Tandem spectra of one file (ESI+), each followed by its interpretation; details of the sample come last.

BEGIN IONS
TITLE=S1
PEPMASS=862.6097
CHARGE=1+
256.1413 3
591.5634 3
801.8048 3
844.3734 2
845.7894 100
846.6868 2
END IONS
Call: Tentative composition C42H88NO16+. A better scan would help confirm this. Much of the strong signal is not assigned to this ion. RT 1155 s.

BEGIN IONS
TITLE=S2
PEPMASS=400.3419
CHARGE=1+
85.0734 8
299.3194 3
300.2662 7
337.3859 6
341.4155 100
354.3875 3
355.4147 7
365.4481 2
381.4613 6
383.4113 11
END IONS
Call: Tentative composition C23H46NO4+. Much of the strong signal is not assigned to this ion. RT 1156 s.

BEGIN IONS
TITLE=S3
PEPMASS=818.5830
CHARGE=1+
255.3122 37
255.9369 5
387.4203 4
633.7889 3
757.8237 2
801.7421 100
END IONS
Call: The ion is C40H84NO15+. A better scan would help confirm this. Much of the strong signal is not assigned to this ion. RT 1165 s.

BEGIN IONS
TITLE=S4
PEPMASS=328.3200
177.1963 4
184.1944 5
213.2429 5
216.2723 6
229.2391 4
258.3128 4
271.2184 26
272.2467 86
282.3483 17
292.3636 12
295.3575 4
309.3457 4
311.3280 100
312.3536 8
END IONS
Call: Tentative composition C20H42NO2+. Much of the strong signal is not assigned to this ion. RT 1166 s.

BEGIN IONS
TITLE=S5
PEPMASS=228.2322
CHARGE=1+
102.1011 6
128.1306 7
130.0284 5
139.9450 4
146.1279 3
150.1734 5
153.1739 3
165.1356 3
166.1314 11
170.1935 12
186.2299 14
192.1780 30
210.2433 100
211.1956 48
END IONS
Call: Tentative composition C14H30NO+. A better scan would help confirm this. Much of the strong signal is not assigned to this ion. RT 1166 s.

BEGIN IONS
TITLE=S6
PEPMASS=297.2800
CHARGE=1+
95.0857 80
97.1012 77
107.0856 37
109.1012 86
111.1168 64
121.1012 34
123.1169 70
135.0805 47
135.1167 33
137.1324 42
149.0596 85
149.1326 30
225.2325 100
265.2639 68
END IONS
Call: Fragments with one fitting formula: 137.1324 C10H17+, 123.1169 C9H15+, 111.1168 C8H15+, 109.1012 C8H13+, 97.1012 C7H13+, 95.0857 C7H11+. RT 1166 s.

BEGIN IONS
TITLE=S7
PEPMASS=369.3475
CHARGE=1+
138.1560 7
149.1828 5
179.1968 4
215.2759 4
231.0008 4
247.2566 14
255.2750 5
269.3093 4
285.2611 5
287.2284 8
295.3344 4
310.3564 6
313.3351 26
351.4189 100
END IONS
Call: Tentative composition C22H45N2O2+. This ion alone may not settle the call. Much of the strong signal is not assigned to this ion. RT 1169 s.

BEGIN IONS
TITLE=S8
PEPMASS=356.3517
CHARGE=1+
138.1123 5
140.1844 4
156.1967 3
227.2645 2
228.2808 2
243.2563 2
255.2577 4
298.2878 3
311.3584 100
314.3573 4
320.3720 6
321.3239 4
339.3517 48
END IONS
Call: Tentative composition C22H46NO2+. Much of the strong signal is not assigned to this ion. RT 1170 s.

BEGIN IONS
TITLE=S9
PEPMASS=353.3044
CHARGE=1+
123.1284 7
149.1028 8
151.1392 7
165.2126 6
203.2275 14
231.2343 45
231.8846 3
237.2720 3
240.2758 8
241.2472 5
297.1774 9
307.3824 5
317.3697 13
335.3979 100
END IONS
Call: Tentative composition C22H41O3+. A better scan would help confirm this. Much of the strong signal is not assigned to this ion. RT 1171 s.

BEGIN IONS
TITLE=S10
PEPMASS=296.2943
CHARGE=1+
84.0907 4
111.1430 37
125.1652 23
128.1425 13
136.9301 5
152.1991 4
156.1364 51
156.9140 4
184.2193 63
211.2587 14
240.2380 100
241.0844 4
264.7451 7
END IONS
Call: Tentative composition C19H38NO+. Much of the strong signal is not assigned to this ion. RT 1172 s.

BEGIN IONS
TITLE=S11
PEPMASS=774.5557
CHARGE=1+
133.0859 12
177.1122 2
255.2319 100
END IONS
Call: [M+NH4]+ of C38H76O14; a weak lead is CCCCCCCCCCCCCC(=O)OCCOCCOCCOCCOCCOCCOCCOCCOCCOCCOCCOCCO or something close to it. RT 1174 s.
Chance of each structure for C38H76O14 [M+NH4]+: CCCCCCCCCCCCCC(=O)OCCOCCOCCOCCOCCOCCOCCOCCOCCOCCOCCOCCO: 0.51; not listed: 0.49
Peak assignments: m/z 133.0859 C6H13O3+; m/z 255.2319 C16H31O2+

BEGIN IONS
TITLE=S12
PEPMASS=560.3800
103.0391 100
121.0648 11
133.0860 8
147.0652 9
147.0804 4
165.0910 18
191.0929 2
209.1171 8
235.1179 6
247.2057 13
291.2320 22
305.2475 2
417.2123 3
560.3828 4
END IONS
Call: [M+NH4]+ of C29H50O9; a weak lead is CCCCCCCCCc1ccc(OCCOCCOCCOCCOCCOCCOCC(=O)O)cc1 or something close to it. RT 1175 s.
Chance of each structure for C29H50O9 [M+NH4]+: CCCCCCCCCc1ccc(OCCOCCOCCOCCOCCOCCOCC(=O)O)cc1: 0.20; CCC(C)CCC(CC)c1ccc(OCCOCCOCCOCCOCCOCCOCC(=O)O)cc1: 0.06; not listed: 0.74
Peak assignments: m/z 103.0391 C4H7O3+; m/z 121.0648 C8H9O+; m/z 133.0860 C6H13O3+; m/z 147.0652 C6H11O4+; m/z 147.0804 C10H11O+; m/z 165.0910 C10H13O2+; m/z 209.1171 C12H17O3+; m/z 235.1179 C10H19O6+; m/z 247.2057 C17H27O+; m/z 291.2320 C19H31O2+; m/z 560.3828 C29H54NO9+ precursor

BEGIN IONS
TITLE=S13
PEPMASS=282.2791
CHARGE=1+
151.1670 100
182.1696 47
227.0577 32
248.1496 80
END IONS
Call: The ion is C18H36NO+. Much of the strong signal is not assigned to this ion. RT 1176 s.

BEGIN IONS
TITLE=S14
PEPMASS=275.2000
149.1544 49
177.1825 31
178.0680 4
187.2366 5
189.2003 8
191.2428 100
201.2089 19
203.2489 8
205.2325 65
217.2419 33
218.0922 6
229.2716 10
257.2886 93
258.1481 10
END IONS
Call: The ion is C18H27O2+. A better scan would help confirm this. Much of the strong signal is not assigned to this ion. RT 1177 s.

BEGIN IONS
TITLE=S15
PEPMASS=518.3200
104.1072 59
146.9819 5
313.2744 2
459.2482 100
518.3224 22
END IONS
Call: Probably LPC 16:0, C24H50NO7P, as [M+Na]+. RT 1181 s.
Peak assignments: m/z 104.1072 C5H14NO+; m/z 146.9819 C2H5NaO4P+; m/z 459.2482 C21H41NaO7P+; m/z 518.3224 C24H50NNaO7P+ precursor

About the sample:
Species: Homo sapiens
Acquired on: LTQ Orbitrap Velos
Preparation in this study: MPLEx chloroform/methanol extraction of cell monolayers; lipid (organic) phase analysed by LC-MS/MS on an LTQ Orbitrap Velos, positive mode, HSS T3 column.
Run details: time: 24 h; material: primary human airway epithelial cells; treatment: mock infection; method: lipidomics LC-MS/MS positive mode, HSS T3 column, LTQ Orbitrap Velos
Data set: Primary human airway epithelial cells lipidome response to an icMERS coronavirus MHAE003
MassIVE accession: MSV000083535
